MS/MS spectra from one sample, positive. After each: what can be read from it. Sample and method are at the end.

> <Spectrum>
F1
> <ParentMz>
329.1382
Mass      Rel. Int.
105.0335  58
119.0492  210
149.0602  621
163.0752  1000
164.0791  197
Tentatively 2-(2-benzoyloxyethoxy)ethyl 4-methylbenzoate, Cc1ccc(C(=O)OCCOCCOC(=O)c2ccccc2)cc1 (C19H20O5, [M+H]+). RT 5.8 min.
Ranked candidates for C19H20O5 [M+H]+: 60% 2-(2-benzoyloxyethoxy)ethyl 4-methylbenzoate, Cc1ccc(C(=O)OCCOCCOC(=O)c2ccccc2)cc1; 40% none of these
Fragment ions: m/z 105.0335 C7H5O+; m/z 119.0492 C8H7O+; m/z 149.0602 C9H9O2+ loss of C10H12O3; m/z 163.0752 C10H11O2+ loss of C9H10O3

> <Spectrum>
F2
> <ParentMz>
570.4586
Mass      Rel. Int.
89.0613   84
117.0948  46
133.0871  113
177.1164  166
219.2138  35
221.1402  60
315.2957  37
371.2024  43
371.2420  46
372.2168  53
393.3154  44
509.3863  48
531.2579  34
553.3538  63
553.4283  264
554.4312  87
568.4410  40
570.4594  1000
Composition C29H64NO9+; not identified further. This scan alone may not settle the call. RT 6.7 min.

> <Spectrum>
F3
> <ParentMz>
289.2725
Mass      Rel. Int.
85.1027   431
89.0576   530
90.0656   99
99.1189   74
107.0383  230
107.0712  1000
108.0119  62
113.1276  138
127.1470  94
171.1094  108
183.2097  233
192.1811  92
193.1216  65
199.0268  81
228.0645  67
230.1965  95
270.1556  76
Likely formula C17H36O3 ([M+H]+, ion C17H37O3+). This scan alone may not settle the call. RT 6.8 min.
Ranked candidates for C17H36O3 [M+H]+: 10% 2-(2-tridecoxyethoxy)ethanol, CCCCCCCCCCCCCOCCOCCO; 90% none of these
Fragment ions: m/z 85.1027 C6H13+; m/z 107.0712 C4H11O3+ loss of C13H26; m/z 127.1470 C9H19+ loss of C8H18O3; m/z 183.2097 C13H27+ loss of C4H10O3

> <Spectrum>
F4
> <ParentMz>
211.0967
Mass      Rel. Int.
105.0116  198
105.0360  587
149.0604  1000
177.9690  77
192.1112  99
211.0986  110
Likely formula C11H14O4 ([M+H]+, ion C11H15O4+). RT 5.8 min.
Ranked candidates for C11H14O4 [M+H]+: 48% 2-(2-Hydroxyethoxy)ethyl benzoate, O=C(OCCOCCO)c1ccccc1; 5% 2-(methoxymethoxy)ethyl benzoate, COCOCCOC(=O)c1ccccc1; 47% none of these
Fragment ions: m/z 149.0604 C9H9O2+ loss of C2H6O2; m/z 211.0986 C11H15O4+ (precursor)

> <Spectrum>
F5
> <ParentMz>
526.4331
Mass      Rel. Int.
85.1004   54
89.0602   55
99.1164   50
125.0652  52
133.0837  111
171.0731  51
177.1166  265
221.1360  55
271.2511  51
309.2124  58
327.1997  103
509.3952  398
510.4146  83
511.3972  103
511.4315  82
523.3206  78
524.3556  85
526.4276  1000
Ion formula probably C27H60NO8+. This scan alone may not settle the call. RT 6.8 min.

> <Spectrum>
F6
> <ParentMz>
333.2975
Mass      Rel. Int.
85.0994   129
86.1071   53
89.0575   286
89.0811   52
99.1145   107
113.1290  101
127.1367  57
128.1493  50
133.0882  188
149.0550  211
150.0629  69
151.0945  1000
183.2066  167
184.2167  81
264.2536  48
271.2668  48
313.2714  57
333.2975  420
Ion formula probably C19H41O4+. This scan alone may not settle the call. Some main peaks are unassigned, so the spectrum may be mixed. RT 6.8 min.

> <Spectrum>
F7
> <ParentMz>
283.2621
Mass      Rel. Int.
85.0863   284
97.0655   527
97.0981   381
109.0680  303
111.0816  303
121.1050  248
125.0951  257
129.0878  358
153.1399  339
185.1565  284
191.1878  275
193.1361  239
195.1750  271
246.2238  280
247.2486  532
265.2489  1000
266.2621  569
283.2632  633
Ion formula probably C18H35O2+. Some main peaks are unassigned, so the spectrum may be mixed. RT 6.5 min.

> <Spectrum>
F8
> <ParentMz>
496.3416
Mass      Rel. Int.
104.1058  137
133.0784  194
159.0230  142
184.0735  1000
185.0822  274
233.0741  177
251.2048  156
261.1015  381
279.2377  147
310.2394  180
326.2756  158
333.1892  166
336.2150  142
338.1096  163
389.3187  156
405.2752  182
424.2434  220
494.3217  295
Ion formula probably C24H51NO7P+. This scan alone may not settle the call. RT 5.7 min.
Fragment ions: m/z 104.1058 C5H14NO+; m/z 184.0735 C5H15NO4P+; m/z 185.0822 C9H13O4+; m/z 389.3187 C22H46O3P+ loss of C2H5NO4; m/z 405.2752 C21H42O5P+ loss of C3H9NO2; m/z 424.2434 C19H39NO7P+ loss of C5H12

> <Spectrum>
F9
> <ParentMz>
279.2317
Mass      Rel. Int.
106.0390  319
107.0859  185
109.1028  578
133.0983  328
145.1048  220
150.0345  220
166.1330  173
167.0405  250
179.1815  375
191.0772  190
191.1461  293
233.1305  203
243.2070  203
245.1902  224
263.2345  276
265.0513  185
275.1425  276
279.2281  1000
Small ions: 109.1028 C8H13+, 107.0859 C8H11+. Formula: undetermined. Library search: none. RT 5.7 min.

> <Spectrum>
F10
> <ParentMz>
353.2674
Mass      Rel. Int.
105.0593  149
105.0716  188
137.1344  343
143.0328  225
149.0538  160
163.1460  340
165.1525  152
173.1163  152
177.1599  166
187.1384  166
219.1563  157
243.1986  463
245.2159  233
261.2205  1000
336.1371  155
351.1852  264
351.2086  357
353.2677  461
Composition C21H37O4+; not identified further. This scan alone may not settle the call. Some main peaks are unassigned, so the spectrum may be mixed. RT 5.5 min.

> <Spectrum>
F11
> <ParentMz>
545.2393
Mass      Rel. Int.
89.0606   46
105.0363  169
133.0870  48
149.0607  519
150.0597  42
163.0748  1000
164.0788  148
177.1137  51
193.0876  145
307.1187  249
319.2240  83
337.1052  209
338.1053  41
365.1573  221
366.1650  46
Likely formula C29H36O10 ([M+H]+, ion C29H37O10+). Another ion of the same compound would help confirm this. RT 6.3 min.
Fragment ions: m/z 89.0606 C4H9O2+; m/z 133.0870 C6H13O3+; m/z 149.0607 C9H9O2+; m/z 163.0748 C10H11O2+; m/z 177.1137 C8H17O4+; m/z 193.0876 C11H13O3+; m/z 307.1187 C16H19O6+; m/z 319.2240 C20H31O3+; m/z 337.1052 C20H17O5+

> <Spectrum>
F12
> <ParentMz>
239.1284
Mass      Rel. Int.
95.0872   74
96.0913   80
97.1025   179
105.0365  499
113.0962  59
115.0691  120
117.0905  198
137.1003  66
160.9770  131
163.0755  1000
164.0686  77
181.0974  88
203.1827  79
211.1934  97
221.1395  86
Likely formula C13H18O4 ([M+H]+, ion C13H19O4+). This scan alone may not settle the call. RT 5.7 min.
Ranked candidates for C13H18O4 [M+H]+: 30% 1-(2-hydroxypropoxy)propan-2-yl benzoate, CC(O)COCC(C)OC(=O)c1ccccc1; 11% 3-(3-hydroxypropoxy)propyl benzoate, O=C(OCCCOCCCO)c1ccccc1; 5% 2-(2-hydroxypropoxy)propyl benzoate, CC(O)COC(C)COC(=O)c1ccccc1; 5% 1-(1-hydroxypropan-2-yloxy)propan-2-yl benzoate, CC(CO)OCC(C)OC(=O)c1ccccc1; 3% 2-(1-hydroxypropan-2-yloxy)propyl benzoate, CC(CO)OC(C)COC(=O)c1ccccc1; 46% none of these
Fragment ions: m/z 95.0872 C7H11+ loss of C6H8O4; m/z 97.1025 C7H13+ loss of C6H6O4; m/z 113.0962 C7H13O+ loss of C6H6O3; m/z 117.0905 C6H13O2+ loss of C7H6O2; m/z 163.0755 C10H11O2+ loss of C3H8O2

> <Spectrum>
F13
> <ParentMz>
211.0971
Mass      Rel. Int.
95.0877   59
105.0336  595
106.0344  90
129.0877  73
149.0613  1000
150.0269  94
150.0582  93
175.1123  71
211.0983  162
[M+H]+ of C11H14O4, probably 2-(2-Hydroxyethoxy)ethyl benzoate, O=C(OCCOCCO)c1ccccc1. Class: Benzene and substituted derivatives. This scan alone may not settle the call. RT 5.7 min.
Ranked candidates for C11H14O4 [M+H]+: 74% 2-(2-Hydroxyethoxy)ethyl benzoate, O=C(OCCOCCO)c1ccccc1; 26% none of these
Fragment ions: m/z 105.0336 C7H5O+ benzoyl; m/z 149.0613 C9H9O2+ loss of C2H6O2; m/z 211.0983 C11H15O4+ (precursor)

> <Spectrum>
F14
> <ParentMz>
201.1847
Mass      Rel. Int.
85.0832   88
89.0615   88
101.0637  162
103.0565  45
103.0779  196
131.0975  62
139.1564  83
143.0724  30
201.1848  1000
Likely formula C12H24O2 ([M+H]+, ion C12H25O2+). RT 6.3 min.

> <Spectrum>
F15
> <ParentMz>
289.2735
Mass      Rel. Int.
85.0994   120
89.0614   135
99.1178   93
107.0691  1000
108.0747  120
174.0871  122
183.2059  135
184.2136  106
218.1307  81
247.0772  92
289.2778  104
Likely formula C17H36O3 ([M+H]+, ion C17H37O3+). This scan alone may not settle the call. RT 6.9 min.
Fragment ions: m/z 85.0994 C6H13+; m/z 99.1178 C7H15+ loss of C10H22O3; m/z 107.0691 C4H11O3+ loss of C13H26

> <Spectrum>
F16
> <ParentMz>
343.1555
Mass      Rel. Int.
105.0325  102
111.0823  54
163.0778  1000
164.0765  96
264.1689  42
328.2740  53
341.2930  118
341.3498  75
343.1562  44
Composition C20H23O5+; not identified further. This scan alone may not settle the call. Some main peaks are unassigned, so the spectrum may be mixed. RT 5.9 min.

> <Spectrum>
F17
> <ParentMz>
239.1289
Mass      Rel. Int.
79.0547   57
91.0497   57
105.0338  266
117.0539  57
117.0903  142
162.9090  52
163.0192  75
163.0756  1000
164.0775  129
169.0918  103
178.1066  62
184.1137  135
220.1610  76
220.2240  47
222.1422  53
Likely formula C13H18O4 ([M+H]+, ion C13H19O4+). This scan alone may not settle the call. RT 5.7 min.
Ranked candidates for C13H18O4 [M+H]+: 17% 1-(2-hydroxypropoxy)propan-2-yl benzoate, CC(O)COCC(C)OC(=O)c1ccccc1; 8% 1-(1-hydroxypropan-2-yloxy)propan-2-yl benzoate, CC(CO)OCC(C)OC(=O)c1ccccc1; 8% 2-(2-hydroxypropoxy)propyl benzoate, CC(O)COC(C)COC(=O)c1ccccc1; 5% 3-(3-hydroxypropoxy)propyl benzoate, O=C(OCCCOCCCO)c1ccccc1; 4% 2-(1-hydroxypropan-2-yloxy)propyl benzoate, CC(CO)OC(C)COC(=O)c1ccccc1; 58% none of these
Fragment ions: m/z 79.0547 C6H7+ loss of C7H12O4; m/z 105.0338 C7H5O+ loss of C6H14O3; m/z 117.0539 C5H9O3+ loss of C8H10O; m/z 117.0903 C6H13O2+ loss of C7H6O2; m/z 163.0756 C10H11O2+ loss of C3H8O2

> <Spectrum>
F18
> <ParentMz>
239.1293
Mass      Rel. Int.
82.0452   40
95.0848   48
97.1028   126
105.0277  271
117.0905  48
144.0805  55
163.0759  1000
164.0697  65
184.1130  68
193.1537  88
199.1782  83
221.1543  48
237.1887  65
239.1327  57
Likely formula C13H18O4 ([M+H]+, ion C13H19O4+). This scan alone may not settle the call. RT 5.8 min.
Ranked candidates for C13H18O4 [M+H]+: 30% 1-(2-hydroxypropoxy)propan-2-yl benzoate, CC(O)COCC(C)OC(=O)c1ccccc1; 11% 3-(3-hydroxypropoxy)propyl benzoate, O=C(OCCCOCCCO)c1ccccc1; 5% 2-(2-hydroxypropoxy)propyl benzoate, CC(O)COC(C)COC(=O)c1ccccc1; 5% 1-(1-hydroxypropan-2-yloxy)propan-2-yl benzoate, CC(CO)OCC(C)OC(=O)c1ccccc1; 3% 2-(1-hydroxypropan-2-yloxy)propyl benzoate, CC(CO)OC(C)COC(=O)c1ccccc1; 46% none of these
Fragment ions: m/z 95.0848 C7H11+ loss of C6H8O4; m/z 97.1028 C7H13+ loss of C6H6O4; m/z 117.0905 C6H13O2+ loss of C7H6O2; m/z 163.0759 C10H11O2+ loss of C3H8O2

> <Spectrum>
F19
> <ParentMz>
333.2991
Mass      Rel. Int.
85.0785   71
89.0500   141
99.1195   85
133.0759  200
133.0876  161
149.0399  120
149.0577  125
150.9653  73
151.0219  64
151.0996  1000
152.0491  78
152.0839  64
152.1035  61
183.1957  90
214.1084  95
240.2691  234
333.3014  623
Ion formula probably C19H41O4+. Some main peaks are unassigned, so the spectrum may be mixed. RT 6.7 min.

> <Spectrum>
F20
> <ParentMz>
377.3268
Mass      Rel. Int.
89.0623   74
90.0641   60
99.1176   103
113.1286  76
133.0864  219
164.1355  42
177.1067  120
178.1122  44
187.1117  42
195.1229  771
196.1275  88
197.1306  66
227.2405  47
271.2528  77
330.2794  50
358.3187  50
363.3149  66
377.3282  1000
Ion formula probably C21H45O5+. RT 6.6 min.
Ranked candidates for C21H44O5 [M+H]+: 38% 2-[2-[2-(2-tridecoxyethoxy)ethoxy]ethoxy]ethanol, CCCCCCCCCCCCCOCCOCCOCCOCCO; 5% 1-[2-[2-[2-(2-hexoxyethoxy)ethoxy]ethoxy]ethoxy]heptane, CCCCCCCOCCOCCOCCOCCOCCCCCC; 4% 1-[2-[2-[2-(2-pentoxyethoxy)ethoxy]ethoxy]ethoxy]octane, CCCCCCCCOCCOCCOCCOCCOCCCCC; 53% none of these
Fragment ions: m/z 99.1176 C7H15+; m/z 195.1229 C8H19O5+ loss of C13H26; m/z 377.3282 C21H45O5+ (precursor)

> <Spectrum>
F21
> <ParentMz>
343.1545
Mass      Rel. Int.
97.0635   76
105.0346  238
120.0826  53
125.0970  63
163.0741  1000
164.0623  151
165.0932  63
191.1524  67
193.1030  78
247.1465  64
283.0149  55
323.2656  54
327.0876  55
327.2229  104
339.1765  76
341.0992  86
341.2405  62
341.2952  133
Tentatively Di(propylene glycol) dibenzoate, CC(COCC(C)OC(=O)c1ccccc1)OC(=O)c1ccccc1 (C20H22O5, [M+H]+). RT 5.8 min.
Ranked candidates for C20H22O5 [M+H]+: 54% Di(propylene glycol) dibenzoate, CC(COCC(C)OC(=O)c1ccccc1)OC(=O)c1ccccc1; 6% 2-(2-benzoyloxypropoxy)propyl benzoate, CC(COC(=O)c1ccccc1)OCC(C)OC(=O)c1ccccc1; 5% 3-(3-benzoyloxypropoxy)propyl benzoate, O=C(OCCCOCCCOC(=O)c1ccccc1)c1ccccc1; 35% none of these
Fragment ions: m/z 97.0635 C6H9O+; m/z 105.0346 C7H5O+; m/z 125.0970 C8H13O+; m/z 163.0741 C10H11O2+ loss of C10H12O3; m/z 193.1030 C15H13+ loss of C5H10O5; m/z 247.1465 C19H19+ loss of CH4O5

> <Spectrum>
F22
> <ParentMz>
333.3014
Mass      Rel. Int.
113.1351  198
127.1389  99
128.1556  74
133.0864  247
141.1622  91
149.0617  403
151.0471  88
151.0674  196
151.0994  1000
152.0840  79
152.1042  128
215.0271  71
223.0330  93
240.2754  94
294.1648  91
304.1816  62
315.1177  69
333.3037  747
Ion formula probably C19H41O4+. This scan alone may not settle the call. Some main peaks are unassigned, so the spectrum may be mixed. RT 6.6 min.

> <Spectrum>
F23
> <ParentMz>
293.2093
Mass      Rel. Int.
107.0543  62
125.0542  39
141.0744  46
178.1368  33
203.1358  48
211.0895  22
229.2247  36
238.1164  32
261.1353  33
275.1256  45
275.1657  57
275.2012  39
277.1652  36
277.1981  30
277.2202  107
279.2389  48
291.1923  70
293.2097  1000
Composition C18H29O3+; not identified further. This scan alone may not settle the call. RT 5.9 min.

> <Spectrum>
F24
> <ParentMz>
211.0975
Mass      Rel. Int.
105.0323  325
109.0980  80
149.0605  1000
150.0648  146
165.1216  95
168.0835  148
[M+H]+ of C11H14O4, probably 2-(2-Hydroxyethoxy)ethyl benzoate, O=C(OCCOCCO)c1ccccc1. RT 5.9 min.
Ranked candidates for C11H14O4 [M+H]+: 74% 2-(2-Hydroxyethoxy)ethyl benzoate, O=C(OCCOCCO)c1ccccc1; 26% none of these
Fragment ions: m/z 105.0323 C7H5O+ benzoyl; m/z 149.0605 C9H9O2+ loss of C2H6O2

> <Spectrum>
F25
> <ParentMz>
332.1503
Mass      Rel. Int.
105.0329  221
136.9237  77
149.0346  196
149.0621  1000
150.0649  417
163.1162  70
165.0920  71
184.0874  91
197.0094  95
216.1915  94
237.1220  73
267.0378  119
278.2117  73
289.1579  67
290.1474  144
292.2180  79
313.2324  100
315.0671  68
Ion formula probably C18H22NO5+. This scan alone may not settle the call. Some main peaks are unassigned, so the spectrum may be mixed. RT 5.8 min.

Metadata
Organism: Homo sapiens
Acquired on: maXis
Preparation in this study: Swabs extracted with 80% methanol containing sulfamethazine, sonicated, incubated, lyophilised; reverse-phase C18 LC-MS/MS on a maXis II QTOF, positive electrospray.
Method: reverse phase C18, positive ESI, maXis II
Material: skin swab
Clinical group: deceased
Extract: 80% methanol
Treatment: decomposition of donor body outdoors
Title: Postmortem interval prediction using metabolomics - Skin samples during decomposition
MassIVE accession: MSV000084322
